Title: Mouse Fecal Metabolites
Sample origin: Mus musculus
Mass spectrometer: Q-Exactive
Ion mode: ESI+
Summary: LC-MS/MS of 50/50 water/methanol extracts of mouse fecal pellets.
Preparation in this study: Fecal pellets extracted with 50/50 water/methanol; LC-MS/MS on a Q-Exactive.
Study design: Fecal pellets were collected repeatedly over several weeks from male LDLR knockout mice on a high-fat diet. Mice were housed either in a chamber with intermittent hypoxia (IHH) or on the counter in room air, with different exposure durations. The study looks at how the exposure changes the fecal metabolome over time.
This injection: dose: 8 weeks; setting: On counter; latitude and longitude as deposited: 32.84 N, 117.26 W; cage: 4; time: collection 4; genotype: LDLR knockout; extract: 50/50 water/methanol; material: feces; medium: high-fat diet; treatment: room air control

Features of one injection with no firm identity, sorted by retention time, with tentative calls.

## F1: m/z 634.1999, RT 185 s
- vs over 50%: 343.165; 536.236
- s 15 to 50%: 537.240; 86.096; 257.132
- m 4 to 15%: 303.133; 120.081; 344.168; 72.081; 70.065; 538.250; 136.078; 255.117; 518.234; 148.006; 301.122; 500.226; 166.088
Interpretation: Low-mass fragments fit 120.081 C8H10N+, 86.096 C5H12N+, 72.081 C4H10N+. No formula scored well. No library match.

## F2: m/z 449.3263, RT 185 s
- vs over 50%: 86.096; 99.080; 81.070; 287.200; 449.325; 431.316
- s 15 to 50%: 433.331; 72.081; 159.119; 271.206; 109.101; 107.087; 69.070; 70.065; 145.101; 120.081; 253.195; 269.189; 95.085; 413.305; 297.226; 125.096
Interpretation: Precursor loses H2O to 431.316, 2 H2O to 413.305. Low-mass fragments fit 86.096 C5H12N+, 81.070 C6H9+, 72.081 C4H10N+. No formula scored well. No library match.

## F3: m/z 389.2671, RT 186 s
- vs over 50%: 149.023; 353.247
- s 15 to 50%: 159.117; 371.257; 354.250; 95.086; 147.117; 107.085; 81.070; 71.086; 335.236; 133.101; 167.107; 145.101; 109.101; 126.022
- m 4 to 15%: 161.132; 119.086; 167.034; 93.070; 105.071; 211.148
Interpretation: Precursor loses H2O to 371.257, 2 H2O to 353.247, 3 H2O to 335.236. Low-mass fragments fit 159.117 C12H15+, 147.117 C11H15+, 95.086 C7H11+. No formula scored well. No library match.
